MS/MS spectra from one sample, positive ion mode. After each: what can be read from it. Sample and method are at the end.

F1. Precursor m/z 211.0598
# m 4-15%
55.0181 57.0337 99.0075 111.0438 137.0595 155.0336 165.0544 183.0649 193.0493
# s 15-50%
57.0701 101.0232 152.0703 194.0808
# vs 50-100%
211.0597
Likely formula C10H10O5 ([M+H]+, ion C10H11O5+). Confidence 0.72. RT = 0.5 min.
Candidates for C10H10O5 [M+H]+, with the chance of each: 3,5,7-trihydroxy-2-methyl-4a,8a-dihydrochromen-4-one, CC1=C(O)C(=O)C2C(O)=CC(O)=CC2O1 (40%); CC1Oc2cc(CO)oc(=O)c2C=C1O (in silico) (3%); other (57%)
Fragment ions: m/z 211.0597 C10H11O5+ precursor; m/z 193.0493 C10H9O4+ (H2O lost); m/z 183.0649 C9H11O4+ (CO lost); m/z 165.0544 C9H9O3+ (CH2O2 lost); m/z 155.0336 C7H7O4+ (C3H4O lost); m/z 137.0595 C8H9O2+ (C2H2O3 lost); m/z 111.0438 C6H7O2+; m/z 101.0232 C4H5O3+; m/z 99.0075 C4H3O3+; m/z 57.0337 C3H5O+; m/z 55.0181 C3H3O+

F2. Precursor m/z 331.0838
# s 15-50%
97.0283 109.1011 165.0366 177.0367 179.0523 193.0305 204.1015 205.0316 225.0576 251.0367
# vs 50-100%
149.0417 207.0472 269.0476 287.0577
By mass alone: 109.1011 C8H13+, 97.0283 C5H5O2+. Formula candidates: C14H19O7S+ 0.25. RT = 0.5 min

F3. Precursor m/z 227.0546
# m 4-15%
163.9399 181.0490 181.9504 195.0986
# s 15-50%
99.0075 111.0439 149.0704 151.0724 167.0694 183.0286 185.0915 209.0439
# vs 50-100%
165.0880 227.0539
The ion is C10H11O6+. RT = 0.6 min

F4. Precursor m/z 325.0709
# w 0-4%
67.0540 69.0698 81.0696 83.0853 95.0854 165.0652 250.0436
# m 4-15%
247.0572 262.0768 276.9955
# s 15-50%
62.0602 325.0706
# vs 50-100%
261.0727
By mass alone: 62.0602 C2H8NO+. RT = 0.7 min

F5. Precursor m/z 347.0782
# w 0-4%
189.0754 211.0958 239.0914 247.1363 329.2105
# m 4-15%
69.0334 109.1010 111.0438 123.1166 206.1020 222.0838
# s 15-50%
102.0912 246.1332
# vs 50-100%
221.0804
By mass alone: 123.1166 C9H15+, 111.0438 C6H7O2+, 102.0912 C5H12NO+. RT = 0.7 min

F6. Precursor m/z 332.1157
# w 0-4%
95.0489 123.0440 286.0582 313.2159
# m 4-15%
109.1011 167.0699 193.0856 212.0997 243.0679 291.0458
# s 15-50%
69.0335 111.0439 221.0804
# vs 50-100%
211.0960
Tentative composition C14H22NO6S+. Class: Carboxylic acids and derivatives. Confidence 0.58. RT = 0.9 min.
Fragment ions: m/z 243.0679 C11H15O4S+ (C3H7NO2 lost); m/z 221.0804 C12H13O4+; m/z 211.0960 C11H15O4+; m/z 193.0856 C11H13O3+; m/z 167.0699 C9H11O3+; m/z 111.0439 C6H7O2+; m/z 109.1011 C8H13+; m/z 69.0335 C4H5O+

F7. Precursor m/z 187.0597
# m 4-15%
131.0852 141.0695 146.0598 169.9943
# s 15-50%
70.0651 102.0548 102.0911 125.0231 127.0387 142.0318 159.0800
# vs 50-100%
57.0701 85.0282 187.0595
Losses from the precursor: C2H4O2 to 127.0387. By mass alone: 127.0387 C6H7O3+, 125.0231 C6H5O3+, 85.0282 C4H5O2+, 57.0701 C4H9+. RT = 1.0 min

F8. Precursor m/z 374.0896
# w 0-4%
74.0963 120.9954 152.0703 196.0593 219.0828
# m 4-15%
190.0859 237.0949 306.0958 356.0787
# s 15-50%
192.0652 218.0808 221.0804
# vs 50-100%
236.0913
Formula candidates: C15H20NO8S+ 0.64. The first would be C15H19NO8S as [M+H]+. Under C15H20NO8S+: assigned ions: 356.0787 C15H18NO7S+, 306.0958 C15H16NO6+, 236.0913 C12H14NO4+, 221.0804 C12H13O4+, 218.0808 C12H12NO3+, 192.0652 C10H10NO3+, 190.0859 C11H12NO2+. RT = 1.0 min

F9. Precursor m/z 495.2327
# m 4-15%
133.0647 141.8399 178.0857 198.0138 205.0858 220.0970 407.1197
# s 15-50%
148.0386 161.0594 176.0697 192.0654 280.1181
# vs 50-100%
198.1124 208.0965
Formula candidates: C24H35N2O9+ 0.63. Under C24H35N2O9+: fragments: 280.1181 C14H18NO5+, 220.0970 C12H14NO3+, 208.0965 C11H14NO3+, 205.0858 C12H13O3+, 198.1124 C10H16NO3+, 192.0654 C10H10NO3+, 178.0857 C10H12NO2+, 176.0697 C10H10NO2+, 161.0594 C10H9O2+, 148.0386 C8H6NO2+, 133.0647 C9H9O+. RT = 1.1 min

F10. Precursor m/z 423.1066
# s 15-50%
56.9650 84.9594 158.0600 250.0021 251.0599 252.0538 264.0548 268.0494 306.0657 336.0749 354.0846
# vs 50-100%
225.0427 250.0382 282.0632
Likely metal adduct ion. Confidence 0.58. RT = 1.1 min

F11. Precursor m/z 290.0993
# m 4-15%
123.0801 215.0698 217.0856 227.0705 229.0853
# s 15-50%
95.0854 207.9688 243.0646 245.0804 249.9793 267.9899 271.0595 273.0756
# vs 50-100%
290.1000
Tentative composition C13H17NNaO5+. Another ion of the same compound would help confirm this. RT = 1.1 min

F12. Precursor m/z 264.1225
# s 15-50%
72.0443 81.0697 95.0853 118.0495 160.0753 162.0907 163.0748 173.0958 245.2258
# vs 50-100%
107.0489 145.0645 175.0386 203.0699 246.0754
Tentative composition C14H18NO4+. Confidence 0.78. RT = 1.1 min.
Fragment ions: m/z 203.0699 C12H11O3+ (C2H7NO lost); m/z 175.0386 C10H7O3+ (C4H11NO lost); m/z 173.0958 C12H13O+ (C2H5NO3 lost); m/z 163.0748 C10H11O2+; m/z 162.0907 C10H12NO+; m/z 160.0753 C10H10NO+; m/z 145.0645 C10H9O+; m/z 118.0495 C4H8NO3+; m/z 107.0489 C7H7O+; m/z 95.0853 C7H11+; m/z 81.0697 C6H9+; m/z 72.0443 C3H6NO+

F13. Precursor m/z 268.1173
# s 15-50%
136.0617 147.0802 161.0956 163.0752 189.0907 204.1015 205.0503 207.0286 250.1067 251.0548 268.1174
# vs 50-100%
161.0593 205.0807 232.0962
The ion is C13H18NO5+. Confidence 0.96. RT = 1.2 min.
Fragment ions: m/z 268.1174 C13H18NO5+ precursor; m/z 250.1067 C13H16NO4+ (H2O lost); m/z 232.0962 C13H14NO3+ (2 H2O lost); m/z 204.1015 C12H14NO2+ (CH2O2 + H2O lost); m/z 189.0907 C12H13O2+ (CH5NO3 lost); m/z 163.0752 C10H11O2+; m/z 161.0956 C11H13O+; m/z 161.0593 C10H9O2+; m/z 147.0802 C10H11O+

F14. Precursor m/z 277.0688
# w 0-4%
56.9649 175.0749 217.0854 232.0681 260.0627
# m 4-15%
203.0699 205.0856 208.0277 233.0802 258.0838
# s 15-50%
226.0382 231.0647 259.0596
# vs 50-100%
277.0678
Losses from the precursor: CO2 to 233.0802. RT = 1.3 min

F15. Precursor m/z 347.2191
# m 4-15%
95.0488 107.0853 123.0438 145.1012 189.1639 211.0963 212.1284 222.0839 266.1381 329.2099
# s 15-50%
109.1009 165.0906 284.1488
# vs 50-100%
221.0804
By mass alone: 145.1012 C11H13+, 123.0438 C7H7O2+, 109.1009 C8H13+, 107.0853 C8H11+, 95.0488 C6H7O+. RT = 1.3 min

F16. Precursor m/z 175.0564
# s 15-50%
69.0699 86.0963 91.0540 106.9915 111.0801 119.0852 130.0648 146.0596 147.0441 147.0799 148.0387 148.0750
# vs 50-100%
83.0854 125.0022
By mass alone: 91.0540 C7H7+. Commonly read as 91.0540 (benzyl or tropylium), though other structures fit. RT = 1.3 min

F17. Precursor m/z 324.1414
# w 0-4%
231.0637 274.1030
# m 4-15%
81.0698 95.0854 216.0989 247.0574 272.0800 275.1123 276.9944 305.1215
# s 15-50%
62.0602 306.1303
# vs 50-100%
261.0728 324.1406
Tentative composition C14H23NNaO6+. The call may need more than this one scan. Confidence 0.72. RT = 1.3 min.
Fragment ions: m/z 324.1406 C14H23NNaO6+ precursor; m/z 306.1303 C14H21NNaO5+ (H2O lost); m/z 216.0989 C11H15NNaO2+; m/z 95.0854 C7H11+; m/z 81.0698 C6H9+; m/z 62.0602 C2H8NO+

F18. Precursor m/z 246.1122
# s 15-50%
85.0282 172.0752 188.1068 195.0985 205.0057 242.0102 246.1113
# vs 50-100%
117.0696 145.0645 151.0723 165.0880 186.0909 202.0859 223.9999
Tentative composition C14H16NO3+. Confidence 0.76. RT = 1.4 min.
Fragment ions: m/z 246.1113 C14H16NO3+ precursor; m/z 202.0859 C12H12NO2+ (C2H4O lost); m/z 188.1068 C12H14NO+ (C2H2O2 lost); m/z 186.0909 C12H12NO+ (C2H4O2 lost); m/z 172.0752 C11H10NO+ (C3H6O2 lost); m/z 145.0645 C10H9O+; m/z 117.0696 C9H9+; m/z 85.0282 C4H5O2+

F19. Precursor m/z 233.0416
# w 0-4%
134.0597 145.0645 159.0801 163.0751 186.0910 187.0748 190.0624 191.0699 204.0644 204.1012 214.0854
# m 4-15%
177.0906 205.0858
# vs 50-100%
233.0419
Tentative composition C10H10NaO5+. Another ion of the same compound would help confirm this. RT = 1.4 min

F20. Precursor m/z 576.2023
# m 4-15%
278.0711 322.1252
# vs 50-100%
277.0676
Formula candidates: C26H35NNaO12+ 0.23. RT = 1.4 min

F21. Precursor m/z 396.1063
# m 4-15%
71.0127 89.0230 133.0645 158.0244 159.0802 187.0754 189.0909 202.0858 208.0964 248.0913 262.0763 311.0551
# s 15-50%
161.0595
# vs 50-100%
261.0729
By mass alone: 89.0230 C3H5O3+, 71.0127 C3H3O2+. RT = 1.4 min

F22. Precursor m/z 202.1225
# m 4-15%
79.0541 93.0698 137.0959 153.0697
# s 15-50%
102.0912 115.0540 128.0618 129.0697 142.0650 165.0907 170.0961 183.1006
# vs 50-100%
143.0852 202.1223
Tentative composition C13H16NO+. Confidence 0.78. RT = 1.4 min.
Fragment ions: m/z 202.1223 C13H16NO+ precursor; m/z 170.0961 C12H12N+ (CH4O lost); m/z 153.0697 C12H9+ (CH7NO lost); m/z 143.0852 C11H11+ (C2H5NO lost); m/z 142.0650 C10H8N+ (C3H8O lost); m/z 137.0959 C9H13O+ (C4H3N lost); m/z 129.0697 C10H9+ (C3H7NO lost); m/z 128.0618 C10H8+•; m/z 115.0540 C9H7+ (C4H9NO lost); m/z 102.0912 C5H12NO+; m/z 93.0698 C7H9+; m/z 79.0541 C6H7+

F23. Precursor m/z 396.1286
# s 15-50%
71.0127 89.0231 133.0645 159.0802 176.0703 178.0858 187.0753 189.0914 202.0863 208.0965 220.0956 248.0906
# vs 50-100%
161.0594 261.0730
By mass alone: 89.0231 C3H5O3+, 71.0127 C3H3O2+. RT = 1.5 min

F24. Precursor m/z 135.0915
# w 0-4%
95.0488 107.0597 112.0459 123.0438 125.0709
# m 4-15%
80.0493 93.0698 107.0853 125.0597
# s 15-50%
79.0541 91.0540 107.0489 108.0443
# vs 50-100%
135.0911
The ion is C8H11N2+. RT = 1.5 min

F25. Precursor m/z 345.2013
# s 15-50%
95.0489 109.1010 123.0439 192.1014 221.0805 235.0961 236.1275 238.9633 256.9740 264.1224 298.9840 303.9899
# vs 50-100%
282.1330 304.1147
By mass alone: 123.0439 C7H7O2+, 109.1010 C8H13+, 95.0489 C6H7O+. RT = 1.5 min

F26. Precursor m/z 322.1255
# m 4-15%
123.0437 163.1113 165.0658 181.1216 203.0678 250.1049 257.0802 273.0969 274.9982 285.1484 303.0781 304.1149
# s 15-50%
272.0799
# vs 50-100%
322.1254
The ion is C14H21NNaO6+. Another ion of the same compound would help confirm this. RT = 1.6 min

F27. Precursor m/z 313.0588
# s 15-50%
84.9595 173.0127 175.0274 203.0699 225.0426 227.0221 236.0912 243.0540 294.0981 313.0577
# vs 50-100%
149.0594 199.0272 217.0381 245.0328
Probably not a sample metabolite as such: calcium adduct ion, CaC9H20NO6Cl+. Confidence 0.57. RT = 1.6 min

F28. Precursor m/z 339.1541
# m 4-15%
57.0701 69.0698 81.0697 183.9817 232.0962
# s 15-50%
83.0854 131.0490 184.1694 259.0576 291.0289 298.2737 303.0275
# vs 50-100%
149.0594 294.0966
Tentative composition C16H23N2O6+. Confidence 0.63. RT = 1.7 min.
Fragment ions: m/z 294.0966 C14H16NO6+ (C2H7N lost); m/z 232.0962 C13H14NO3+; m/z 149.0594 C9H9O2+; m/z 131.0490 C9H7O+; m/z 83.0854 C6H11+; m/z 81.0697 C6H9+; m/z 69.0698 C5H9+; m/z 57.0701 C4H9+

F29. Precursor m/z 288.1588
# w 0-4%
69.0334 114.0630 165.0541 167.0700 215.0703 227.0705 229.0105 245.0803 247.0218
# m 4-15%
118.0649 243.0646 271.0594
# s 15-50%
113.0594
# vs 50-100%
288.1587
Likely formula C17H21NO3 ([M+H]+, ion C17H22NO3+). A better scan would help confirm this. Confidence 0.73. RT = 1.8 min.
Fragment ions: m/z 288.1587 C17H22NO3+ precursor; m/z 215.0703 C13H11O3+ (C4H11N lost); m/z 167.0700 C9H11O3+; m/z 165.0541 C9H9O3+; m/z 118.0649 C8H8N+; m/z 113.0594 C6H9O2+; m/z 69.0334 C4H5O+

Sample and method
Organism: Alternaria
Instrument: Q Exactive
Study design: Nearly 200 Alternaria isolates from a citizen-science soil collection were cultured in duplicate on Cheerios solid medium and extracted with ethyl acetate. LC-MS/MS profiling was used to assess chemical feature and scaffold diversity across ITS-based clades.
Extract: ethyl acetate
Time: 3 weeks
Material: fungal culture extract
Method: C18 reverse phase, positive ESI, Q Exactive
Title: Chemical and Genetic Fungal Diversity
Keywords: LCMS, ALTERNARIA
